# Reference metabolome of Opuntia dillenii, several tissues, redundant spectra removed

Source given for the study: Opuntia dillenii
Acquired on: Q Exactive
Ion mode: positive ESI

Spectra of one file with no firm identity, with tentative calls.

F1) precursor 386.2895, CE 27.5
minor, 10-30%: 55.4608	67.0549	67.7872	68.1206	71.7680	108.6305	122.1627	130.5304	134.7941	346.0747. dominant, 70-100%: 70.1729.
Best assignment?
Ion formula probably C21H40NO5+. Much of the strong signal is not assigned to this ion.

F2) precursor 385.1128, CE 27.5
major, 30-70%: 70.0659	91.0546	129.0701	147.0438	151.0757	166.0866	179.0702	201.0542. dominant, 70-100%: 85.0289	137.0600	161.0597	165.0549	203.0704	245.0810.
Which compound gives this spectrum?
Low-mass fragments fit 151.0757 C9H11O2+, 137.0600 C8H9O2+, 85.0289 C4H5O2+. No formula scored well. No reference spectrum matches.

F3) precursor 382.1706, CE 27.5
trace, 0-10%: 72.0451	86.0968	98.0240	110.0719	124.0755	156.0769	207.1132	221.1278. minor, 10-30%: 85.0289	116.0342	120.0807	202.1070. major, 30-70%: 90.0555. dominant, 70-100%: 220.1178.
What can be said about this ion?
Losses from the precursor: C6H10O5 to 220.1178, C6H12O6 to 202.1070. Fragment formulas: 220.1178 C9H18NO5+, 120.0807 C8H10N+, 90.0555 C3H8NO2+. [M+H]+ of C15H27NO10; a weak lead is CC(C)(COC1OC(CO)C(O)C(O)C1O)C(O)C(=O)NCCC(=O)O or something close to it. Class: Fatty Acyls. Estimated probability 0.67.
Ranked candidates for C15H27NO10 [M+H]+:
- CC(C)(COC1OC(CO)C(O)C(O)C1O)C(O)C(=O)NCCC(=O)O: 0.10
- other: 0.90

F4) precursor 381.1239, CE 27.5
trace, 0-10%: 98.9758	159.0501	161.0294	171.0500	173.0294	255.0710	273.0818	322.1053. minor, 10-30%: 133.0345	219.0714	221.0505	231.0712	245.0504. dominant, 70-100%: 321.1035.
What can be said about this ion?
Losses from the precursor: C2H4O2 to 321.1035, C6H10O5 to 219.0714. No formula scored well. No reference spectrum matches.

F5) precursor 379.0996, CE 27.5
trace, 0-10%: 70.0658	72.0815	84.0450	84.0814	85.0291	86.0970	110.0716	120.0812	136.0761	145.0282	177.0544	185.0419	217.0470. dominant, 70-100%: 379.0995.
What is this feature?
Losses from the precursor: C6H10O5 to 217.0470. Low-mass fragments fit 120.0812 C8H10N+, 86.0970 C5H12N+, 84.0814 C5H10N+. No formula scored well. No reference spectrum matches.

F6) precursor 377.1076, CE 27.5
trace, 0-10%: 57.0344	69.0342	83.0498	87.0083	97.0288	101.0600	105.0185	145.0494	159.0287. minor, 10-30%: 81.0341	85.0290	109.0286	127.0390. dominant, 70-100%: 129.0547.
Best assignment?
Main product ions: 129.0547 C6H9O3+, 127.0390 C6H7O3+, 109.0286 C6H5O2+, 85.0290 C4H5O2+. [M+H]+ of C15H20O11; a weak lead is Furaneol 4-(6-malonylglucoside), CC1=C(OC2OC(COC(=O)CC(=O)O)C(O)C(O)C2O)C(=O)C(C)O1 or something close to it. Estimated probability 0.51.
Ranked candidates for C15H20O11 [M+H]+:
- Furaneol 4-(6-malonylglucoside), CC1=C(OC2OC(COC(=O)CC(=O)O)C(O)C(O)C2O)C(=O)C(C)O1: 0.51
- CC1=C(OC2OC(COC(=O)CC(=O)O)C(O)C(O)C2O)OC(C)C1=O: 0.05
- other: 0.44

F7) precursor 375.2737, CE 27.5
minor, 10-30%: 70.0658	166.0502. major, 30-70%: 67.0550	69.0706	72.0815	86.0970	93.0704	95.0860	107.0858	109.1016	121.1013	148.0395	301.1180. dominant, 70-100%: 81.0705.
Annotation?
Low-mass fragments fit 109.1016 C8H13+, 95.0860 C7H11+, 81.0705 C6H9+. No formula scored well. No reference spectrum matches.

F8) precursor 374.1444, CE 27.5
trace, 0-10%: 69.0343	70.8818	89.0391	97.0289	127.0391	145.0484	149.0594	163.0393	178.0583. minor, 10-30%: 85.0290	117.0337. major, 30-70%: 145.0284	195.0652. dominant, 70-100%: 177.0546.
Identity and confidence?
Fragment formulas: 195.0652 C10H11O4+, 177.0546 C10H9O3+, 149.0594 C9H9O2+, 145.0284 C9H5O2+, 117.0337 C8H5O+, 85.0290 C4H5O2+. [M+NH4]+ of C16H20O9; a weak lead is COc1cc(C=CC(=O)O)ccc1OC1OC(CO)C(O)C(O)C1O or something close to it. Class: Organooxygen compounds. Estimated probability 0.61.
Ranked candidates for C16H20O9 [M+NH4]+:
- COc1cc(C=CC(=O)O)ccc1OC1OC(CO)C(O)C(O)C1O: 0.61
- Feruloyl Hexoside, COc1cc(C=CC(=O)OC2OC(CO)C(O)C(O)C2O)ccc1O: 0.12
- other: 0.27

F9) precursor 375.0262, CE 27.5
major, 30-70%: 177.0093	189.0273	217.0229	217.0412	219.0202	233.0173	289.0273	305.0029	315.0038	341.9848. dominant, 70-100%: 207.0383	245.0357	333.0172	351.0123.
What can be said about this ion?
Losses from the precursor: C2H2O to 333.0172, C3H2O3 to 289.0273. No formula scored well. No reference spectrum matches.

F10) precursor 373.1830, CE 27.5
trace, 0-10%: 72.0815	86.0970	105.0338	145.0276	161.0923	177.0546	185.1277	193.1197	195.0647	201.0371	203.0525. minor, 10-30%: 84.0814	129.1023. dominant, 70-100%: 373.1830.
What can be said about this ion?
Losses from the precursor: C6H12O6 to 193.1197. Low-mass fragments fit 129.1023 C6H13N2O+, 86.0970 C5H12N+, 84.0814 C5H10N+. Tentative formulas, best first: C14H25N6O6+ (88% of fragment height). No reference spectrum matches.

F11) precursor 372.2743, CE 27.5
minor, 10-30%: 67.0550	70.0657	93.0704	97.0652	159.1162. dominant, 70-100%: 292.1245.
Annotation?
Main product ions: 159.1162 C12H15+, 97.0652 C6H9O+, 67.0550 C5H7+. Ion formula probably C20H38NO5+. Estimated probability 0.86.
Ranked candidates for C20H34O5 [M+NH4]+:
- 13,14-dihydro-15-keto-PGF2alpha (LMFA03010027), CCCCCC(=O)CCC1C(O)CC(O)C1CC=CCCCC(=O)O: 0.30
- other: 0.70

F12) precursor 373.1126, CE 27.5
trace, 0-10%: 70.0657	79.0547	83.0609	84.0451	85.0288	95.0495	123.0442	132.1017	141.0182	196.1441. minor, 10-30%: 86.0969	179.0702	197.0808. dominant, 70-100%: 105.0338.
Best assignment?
Losses from the precursor: C6H8O6 to 197.0808. Low-mass fragments fit 141.0182 C6H5O4+, 86.0969 C5H12N+. No formula scored well. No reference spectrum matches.

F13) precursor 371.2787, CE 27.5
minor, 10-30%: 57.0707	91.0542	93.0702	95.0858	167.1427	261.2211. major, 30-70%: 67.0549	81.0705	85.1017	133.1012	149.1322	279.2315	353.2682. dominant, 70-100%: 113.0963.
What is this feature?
Losses from the precursor: H2O to 353.2682. Fragments: 279.2315 C18H31O2+, 133.1012 C10H13+, 113.0963 C7H13O+, 85.1017 C6H13+. A weak lead: MG 18:2;O, C21H38O5, [M+H]+. Estimated probability 0.52.

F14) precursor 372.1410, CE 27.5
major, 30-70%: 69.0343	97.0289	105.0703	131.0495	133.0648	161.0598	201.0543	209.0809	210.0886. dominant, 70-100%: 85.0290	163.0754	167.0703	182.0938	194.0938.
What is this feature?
Losses from the precursor: C6H10O5 to 210.0886. Low-mass fragments fit 105.0703 C8H9+, 97.0289 C5H5O2+, 85.0290 C4H5O2+. Tentative formulas, best first: C18H23NNaO6+ (95% of fragment height). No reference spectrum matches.

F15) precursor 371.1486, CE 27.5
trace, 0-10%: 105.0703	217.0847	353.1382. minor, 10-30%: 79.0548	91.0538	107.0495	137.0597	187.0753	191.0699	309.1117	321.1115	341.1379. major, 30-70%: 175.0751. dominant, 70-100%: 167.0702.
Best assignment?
Losses from the precursor: CH2O to 341.1379. Fragments: 187.0753 C12H11O2+, 175.0751 C11H11O2+, 167.0702 C9H11O3+. Ion formula probably C21H23O6+. Estimated probability 0.88.
Ranked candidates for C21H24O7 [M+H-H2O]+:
- Simulanol, COc1cc(C2Oc3c(OC)cc(C=CCO)cc3C2CO)cc(OC)c1O: 0.20
- other: 0.80
